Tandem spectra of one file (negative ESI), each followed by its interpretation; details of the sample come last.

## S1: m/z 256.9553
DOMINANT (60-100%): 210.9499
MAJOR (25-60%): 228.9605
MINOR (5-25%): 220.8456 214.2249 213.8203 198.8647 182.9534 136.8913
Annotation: Likely inorganic or metal-containing ion. RT = 6.2 min Energy setting: 25.

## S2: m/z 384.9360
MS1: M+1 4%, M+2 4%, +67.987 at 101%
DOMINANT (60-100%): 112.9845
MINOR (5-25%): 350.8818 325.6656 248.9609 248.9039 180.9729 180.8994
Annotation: Likely salt cluster ion: C6O6F9Na2-. RT = 6.2 min Energy setting: 25.

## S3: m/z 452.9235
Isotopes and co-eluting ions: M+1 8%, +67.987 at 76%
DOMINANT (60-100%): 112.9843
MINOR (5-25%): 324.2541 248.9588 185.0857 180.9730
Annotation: Likely salt cluster ion: C7H7O14Na6-. RT = 6.2 min Energy setting: 25.

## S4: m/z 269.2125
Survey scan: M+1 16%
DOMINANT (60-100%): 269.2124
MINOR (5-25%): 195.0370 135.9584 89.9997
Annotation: Ion formula C16H29O3-; adduct and structure open. A better scan would help confirm this. RT = 6.2 min Energy setting: 25.

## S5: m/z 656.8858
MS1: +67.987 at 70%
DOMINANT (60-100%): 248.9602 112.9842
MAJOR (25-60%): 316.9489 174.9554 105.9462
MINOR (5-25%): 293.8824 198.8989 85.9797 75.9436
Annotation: Likely inorganic or metal-containing ion. RT = 6.2 min Energy setting: 25.

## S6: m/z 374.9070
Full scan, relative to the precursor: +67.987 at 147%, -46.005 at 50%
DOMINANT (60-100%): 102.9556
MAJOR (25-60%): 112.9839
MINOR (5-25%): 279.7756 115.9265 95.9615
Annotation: Likely inorganic or metal-containing ion. RT = 6.2 min Energy setting: 25.

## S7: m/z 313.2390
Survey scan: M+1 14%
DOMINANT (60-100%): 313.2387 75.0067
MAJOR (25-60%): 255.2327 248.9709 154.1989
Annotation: Ion formula probably C18H33O4-. RT = 6.2 min Energy setting: 25.

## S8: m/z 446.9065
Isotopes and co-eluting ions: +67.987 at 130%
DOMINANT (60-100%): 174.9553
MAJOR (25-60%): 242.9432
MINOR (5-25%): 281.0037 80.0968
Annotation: Likely inorganic or metal-containing ion. RT = 6.2 min Energy setting: 25.

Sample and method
Source: Homo sapiens
Mass spectrometer: Thermo Q Exactive Orbitrap
Run details: blank or medium control
Genotype: control shRNA (shNC)
Strain: RCC4
Extract: methanol-chloroform lipid extraction
Method: negative ion mode
Material: renal cancer cells
Medium: DMEM with 10% fetal bovine serum
Dataset: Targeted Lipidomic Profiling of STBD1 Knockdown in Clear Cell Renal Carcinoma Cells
